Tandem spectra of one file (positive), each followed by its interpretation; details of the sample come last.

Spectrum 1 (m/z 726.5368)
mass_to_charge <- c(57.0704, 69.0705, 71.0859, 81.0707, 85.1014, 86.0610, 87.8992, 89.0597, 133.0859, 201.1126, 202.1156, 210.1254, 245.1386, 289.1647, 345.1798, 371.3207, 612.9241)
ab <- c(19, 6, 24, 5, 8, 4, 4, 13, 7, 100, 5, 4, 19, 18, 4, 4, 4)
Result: Small ions: 133.0859 C6H13O3+, 89.0597 C4H9O2+, 85.1014 C6H13+, 71.0859 C5H11+, 69.0705 C5H9+, 57.0704 C4H9+. Eluted at 471 s.

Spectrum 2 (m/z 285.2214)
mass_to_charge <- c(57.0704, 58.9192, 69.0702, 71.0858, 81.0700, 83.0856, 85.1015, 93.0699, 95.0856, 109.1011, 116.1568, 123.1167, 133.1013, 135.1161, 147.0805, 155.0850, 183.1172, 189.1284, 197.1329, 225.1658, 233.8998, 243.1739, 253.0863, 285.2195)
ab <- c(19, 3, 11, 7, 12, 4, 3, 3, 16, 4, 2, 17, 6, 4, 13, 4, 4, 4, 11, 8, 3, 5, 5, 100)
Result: Neutral losses: C3H6 to 243.1739. Formula candidates: C20H29O+ (score 0.76, explains 80%). Under C20H29O+: main product ions: 243.1739 C17H23O+, 197.1329 C15H17+, 189.1284 C13H17O+, 183.1172 C14H15+, 155.0850 C12H11+, 147.0805 C10H11O+, 135.1161 C10H15+, 133.1013 C10H13+, 123.1167 C9H15+, 109.1011 C8H13+, 95.0856 C7H11+, 93.0699 C7H9+, 85.1015 C6H13+, 83.0856 C6H11+, 81.0700 C6H9+, 71.0858 C5H11+, 69.0702 C5H9+, 57.0704 C4H9+. Eluted at 473 s.

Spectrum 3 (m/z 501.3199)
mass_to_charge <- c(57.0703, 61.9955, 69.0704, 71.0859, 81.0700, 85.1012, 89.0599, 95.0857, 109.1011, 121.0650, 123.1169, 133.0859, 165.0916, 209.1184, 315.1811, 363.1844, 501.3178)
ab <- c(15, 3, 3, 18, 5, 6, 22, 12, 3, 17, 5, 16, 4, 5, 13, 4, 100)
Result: Formula candidates: C30H45O6+ (score 0.80, explains 87%). Under C30H45O6+: peaks explained: 315.1811 C16H27O6+, 165.0916 C10H13O2+, 123.1169 C9H15+, 121.0650 C8H9O+, 109.1011 C8H13+, 95.0857 C7H11+, 85.1012 C6H13+, 81.0700 C6H9+, 71.0859 C5H11+, 69.0704 C5H9+, 57.0703 C4H9+. Eluted at 473 s.

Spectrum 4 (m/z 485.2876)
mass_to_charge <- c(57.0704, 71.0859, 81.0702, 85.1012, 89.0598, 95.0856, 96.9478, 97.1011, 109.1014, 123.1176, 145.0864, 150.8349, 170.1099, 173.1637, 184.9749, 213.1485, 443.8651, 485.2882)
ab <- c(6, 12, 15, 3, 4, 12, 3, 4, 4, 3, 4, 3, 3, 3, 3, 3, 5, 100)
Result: Ion formula probably C22H46O9P+. This spectrum alone may not be enough to confirm it. Estimated probability 0.59. Eluted at 474 s.
Assigned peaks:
  m/z 485.2882 precursor
  m/z 213.1485 C12H21O3+
  m/z 170.1099 C13H14+•
  m/z 145.0864 C7H13O3+
  m/z 123.1176 C9H15+
  m/z 109.1014 C8H13+
  m/z 97.1011 C7H13+
  m/z 95.0856 C7H11+
  m/z 89.0598 C4H9O2+
  m/z 85.1012 C6H13+
  m/z 81.0702 C6H9+
  m/z 71.0859 C5H11+
  m/z 57.0704 C4H9+

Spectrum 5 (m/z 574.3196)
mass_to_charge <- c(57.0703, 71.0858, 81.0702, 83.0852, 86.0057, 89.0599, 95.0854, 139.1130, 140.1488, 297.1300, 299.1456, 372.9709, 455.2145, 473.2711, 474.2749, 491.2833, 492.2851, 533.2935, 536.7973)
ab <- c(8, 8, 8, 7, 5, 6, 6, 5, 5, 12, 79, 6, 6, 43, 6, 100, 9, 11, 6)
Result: Formula candidates: C32H48NO6S+ (score 0.67, explains 82%). Under C32H48NO6S+: assigned ions: 533.2935 C30H45O6S+, 491.2833 C28H43O5S+, 299.1456 C19H23OS+, 297.1300 C19H21OS+, 95.0854 C7H11+, 86.0057 C3H4NS+, 83.0852 C6H11+, 81.0702 C6H9+, 71.0858 C5H11+, 57.0703 C4H9+. Eluted at 480 s.

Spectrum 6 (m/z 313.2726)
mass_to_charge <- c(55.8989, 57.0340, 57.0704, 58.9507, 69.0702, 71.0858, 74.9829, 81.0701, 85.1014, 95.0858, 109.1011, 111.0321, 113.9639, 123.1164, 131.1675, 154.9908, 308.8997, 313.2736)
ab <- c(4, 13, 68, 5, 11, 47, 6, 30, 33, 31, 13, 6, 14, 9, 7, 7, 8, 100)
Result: Probably MG 16:0, C19H38O4, as [M+H-H2O]+. Estimated probability 0.88. Eluted at 483 s.
Assigned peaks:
  m/z 313.2736 precursor
  m/z 123.1164 C9H15+
  m/z 109.1011 C8H13+
  m/z 95.0858 C7H11+
  m/z 85.1014 C6H13+
  m/z 81.0701 C6H9+
  m/z 71.0858 C5H11+
  m/z 69.0702 C5H9+
  m/z 57.0704 C4H9+
  m/z 57.0340 C3H5O+

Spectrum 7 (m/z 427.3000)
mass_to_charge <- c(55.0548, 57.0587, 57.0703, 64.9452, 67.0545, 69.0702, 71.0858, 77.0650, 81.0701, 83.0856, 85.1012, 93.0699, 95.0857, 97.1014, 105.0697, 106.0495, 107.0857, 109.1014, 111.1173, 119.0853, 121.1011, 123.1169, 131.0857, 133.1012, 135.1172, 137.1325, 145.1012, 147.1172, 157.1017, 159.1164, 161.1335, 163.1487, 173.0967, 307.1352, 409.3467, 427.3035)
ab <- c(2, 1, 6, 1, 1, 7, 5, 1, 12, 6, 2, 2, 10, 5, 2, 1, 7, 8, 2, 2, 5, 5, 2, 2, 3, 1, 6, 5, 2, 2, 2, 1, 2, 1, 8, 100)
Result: Formula candidates: C31H39O+ (score 0.64, explains 94%). Under C31H39O+: main product ions: 173.0967 C12H13O+, 163.1487 C12H19+, 161.1335 C12H17+, 159.1164 C12H15+, 157.1017 C12H13+, 147.1172 C11H15+, 145.1012 C11H13+, 137.1325 C10H17+, 135.1172 C10H15+, 133.1012 C10H13+, 131.0857 C10H11+, 123.1169 C9H15+, 121.1011 C9H13+, 119.0853 C9H11+, 111.1173 C8H15+, 109.1014 C8H13+, 107.0857 C8H11+, 105.0697 C8H9+, 97.1014 C7H13+, 95.0857 C7H11+, 93.0699 C7H9+, 85.1012 C6H13+, 83.0856 C6H11+, 81.0701 C6H9+, 71.0858 C5H11+, 69.0702 C5H9+, 67.0545 C5H7+, 57.0703 C4H9+, 55.0548 C4H7+. Eluted at 485 s.

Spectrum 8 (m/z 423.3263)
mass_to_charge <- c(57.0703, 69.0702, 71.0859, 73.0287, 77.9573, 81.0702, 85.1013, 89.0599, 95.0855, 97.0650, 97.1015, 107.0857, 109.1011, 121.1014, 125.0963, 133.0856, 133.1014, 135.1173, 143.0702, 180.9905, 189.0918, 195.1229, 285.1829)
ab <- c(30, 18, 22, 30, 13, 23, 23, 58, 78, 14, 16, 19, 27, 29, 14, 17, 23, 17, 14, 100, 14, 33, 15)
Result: Small ions: 143.0702 C7H11O3+, 135.1173 C10H15+, 133.1014 C10H13+, 125.0963 C8H13O+, 121.1014 C9H13+, 109.1011 C8H13+, 107.0857 C8H11+, 97.1015 C7H13+, 97.0650 C6H9O+, 95.0855 C7H11+, 89.0599 C4H9O2+, 85.1013 C6H13+, 81.0702 C6H9+, 73.0287 C3H5O2+, 71.0859 C5H11+, 69.0702 C5H9+, 57.0703 C4H9+. Possible markers: 89.0599 (polyethylene glycol unit). Eluted at 487 s.

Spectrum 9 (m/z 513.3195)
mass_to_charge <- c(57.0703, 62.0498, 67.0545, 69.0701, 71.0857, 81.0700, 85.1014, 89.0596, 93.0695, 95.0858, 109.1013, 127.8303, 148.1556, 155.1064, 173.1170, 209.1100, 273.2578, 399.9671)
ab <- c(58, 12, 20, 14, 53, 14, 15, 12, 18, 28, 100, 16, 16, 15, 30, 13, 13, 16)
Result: Small ions: 148.1556 C5H18N5+, 109.1013 C8H13+, 95.0858 C7H11+, 93.0695 C7H9+, 89.0596 C4H9O2+, 85.1014 C6H13+, 81.0700 C6H9+, 71.0857 C5H11+, 69.0701 C5H9+, 67.0545 C5H7+, 57.0703 C4H9+. Formula candidates: C31H45O6+ (score 0.30, explains 78%); C24H50O9P+ (score 0.24, explains 82%). Eluted at 488 s.

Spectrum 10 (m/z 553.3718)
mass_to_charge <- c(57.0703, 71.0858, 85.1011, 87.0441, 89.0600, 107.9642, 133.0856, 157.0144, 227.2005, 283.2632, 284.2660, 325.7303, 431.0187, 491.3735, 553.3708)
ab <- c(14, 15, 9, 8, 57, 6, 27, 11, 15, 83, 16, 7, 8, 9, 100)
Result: Small ions: 89.0600 C4H9O2+, 87.0441 C4H7O2+, 85.1011 C6H13+, 71.0858 C5H11+, 57.0703 C4H9+. Possible markers: 89.0600 (polyethylene glycol unit). Formula candidates: C31H53O8+ (score 0.38, explains 74%). Eluted at 492 s.

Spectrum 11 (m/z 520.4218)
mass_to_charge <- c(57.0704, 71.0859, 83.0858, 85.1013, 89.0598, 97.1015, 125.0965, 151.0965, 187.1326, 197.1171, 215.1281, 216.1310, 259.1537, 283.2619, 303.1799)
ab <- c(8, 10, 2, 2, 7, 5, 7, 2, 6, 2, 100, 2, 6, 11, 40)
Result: Ion formula probably C28H58NO7+. Estimated probability 0.57. Eluted at 493 s.
Assigned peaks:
  m/z 259.1537 C13H23O5+
  m/z 215.1281 C11H19O4+
  m/z 187.1326 C10H19O3+
  m/z 125.0965 C8H13O+
  m/z 97.1015 C7H13+
  m/z 71.0859 C5H11+
  m/z 57.0704 C4H9+

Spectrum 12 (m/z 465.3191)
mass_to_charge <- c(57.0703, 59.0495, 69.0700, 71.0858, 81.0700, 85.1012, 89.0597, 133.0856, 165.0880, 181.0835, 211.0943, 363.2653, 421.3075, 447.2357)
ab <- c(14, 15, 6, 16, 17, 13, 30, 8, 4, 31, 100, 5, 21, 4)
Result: Small ions: 89.0597 C4H9O2+, 85.1012 C6H13+, 81.0700 C6H9+, 71.0858 C5H11+, 69.0700 C5H9+, 59.0495 C3H7O+, 57.0703 C4H9+. Possible markers: 89.0597 (polyethylene glycol unit). Eluted at 495 s.

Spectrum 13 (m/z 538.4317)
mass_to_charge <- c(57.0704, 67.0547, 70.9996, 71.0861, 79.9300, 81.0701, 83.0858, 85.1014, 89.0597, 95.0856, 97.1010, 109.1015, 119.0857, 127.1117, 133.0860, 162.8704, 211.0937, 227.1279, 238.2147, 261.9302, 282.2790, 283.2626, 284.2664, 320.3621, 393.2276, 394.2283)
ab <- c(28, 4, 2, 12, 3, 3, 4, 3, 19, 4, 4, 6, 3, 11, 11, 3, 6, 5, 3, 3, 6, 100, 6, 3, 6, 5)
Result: [M+NH4]+ of C28H56O8; a weak lead is CCCCCCCCCCCCCCCC(=O)OCCOCCOCCOCCOCCOCCO or something close to it. Estimated probability 0.56. Eluted at 496 s.
Assigned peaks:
  m/z 283.2626 C18H35O2+
  m/z 282.2790 C18H36NO+
  m/z 227.1279 C12H19O4+
  m/z 127.1117 C8H15O+
  m/z 109.1015 C8H13+
  m/z 83.0858 C6H11+
  m/z 71.0861 C5H11+
  m/z 67.0547 C5H7+
  m/z 57.0704 C4H9+
Ranked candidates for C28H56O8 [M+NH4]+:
  CCCCCCCCCCCCCCCC(=O)OCCOCCOCCOCCOCCOCCO, p=0.56
  other, p=0.44

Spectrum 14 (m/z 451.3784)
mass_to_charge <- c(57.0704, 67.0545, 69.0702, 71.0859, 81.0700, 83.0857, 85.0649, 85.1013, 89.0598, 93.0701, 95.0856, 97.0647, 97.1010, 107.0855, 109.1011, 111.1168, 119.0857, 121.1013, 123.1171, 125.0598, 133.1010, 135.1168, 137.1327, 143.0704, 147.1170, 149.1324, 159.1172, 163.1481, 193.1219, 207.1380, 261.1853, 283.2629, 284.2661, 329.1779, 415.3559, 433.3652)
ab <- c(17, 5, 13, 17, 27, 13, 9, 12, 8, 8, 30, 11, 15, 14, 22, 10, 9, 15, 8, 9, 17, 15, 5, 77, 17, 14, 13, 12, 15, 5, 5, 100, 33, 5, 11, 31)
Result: Small ions: 163.1481 C12H19+, 159.1172 C12H15+, 149.1324 C11H17+, 147.1170 C11H15+, 143.0704 C7H11O3+, 137.1327 C10H17+, 135.1168 C10H15+, 133.1010 C10H13+, 125.0598 C7H9O2+, 123.1171 C9H15+, 121.1013 C9H13+, 119.0857 C9H11+, 111.1168 C8H15+, 109.1011 C8H13+, 107.0855 C8H11+, 97.1010 C7H13+, 97.0647 C6H9O+, 95.0856 C7H11+, 93.0701 C7H9+, 89.0598 C4H9O2+, 85.1013 C6H13+, 85.0649 C5H9O+, 83.0857 C6H11+, 81.0700 C6H9+, 71.0859 C5H11+, 69.0702 C5H9+, 57.0704 C4H9+. Eluted at 498 s.

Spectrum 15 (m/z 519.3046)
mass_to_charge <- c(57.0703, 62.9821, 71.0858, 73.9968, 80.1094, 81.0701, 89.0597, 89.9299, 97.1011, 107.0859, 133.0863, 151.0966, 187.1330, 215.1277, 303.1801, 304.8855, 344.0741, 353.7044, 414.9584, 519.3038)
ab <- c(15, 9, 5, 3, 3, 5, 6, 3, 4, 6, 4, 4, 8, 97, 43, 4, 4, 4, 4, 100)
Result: Small ions: 107.0859 C8H11+, 89.0597 C4H9O2+, 81.0701 C6H9+, 71.0858 C5H11+, 57.0703 C4H9+. Eluted at 499 s.

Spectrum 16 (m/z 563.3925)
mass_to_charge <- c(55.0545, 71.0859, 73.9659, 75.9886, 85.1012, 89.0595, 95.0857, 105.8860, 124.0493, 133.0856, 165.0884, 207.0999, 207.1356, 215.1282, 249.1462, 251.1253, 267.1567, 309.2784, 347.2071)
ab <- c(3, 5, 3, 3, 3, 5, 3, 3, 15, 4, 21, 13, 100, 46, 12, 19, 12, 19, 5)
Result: Small ions: 89.0595 C4H9O2+, 71.0859 C5H11+. Eluted at 501 s.

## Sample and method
MS platform: Q Exactive
Study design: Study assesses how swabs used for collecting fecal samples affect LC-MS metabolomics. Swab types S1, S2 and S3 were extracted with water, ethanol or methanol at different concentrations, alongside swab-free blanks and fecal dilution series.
Method: C18 RP-UHPLC Q Exactive positive
Run type: blank
Dataset: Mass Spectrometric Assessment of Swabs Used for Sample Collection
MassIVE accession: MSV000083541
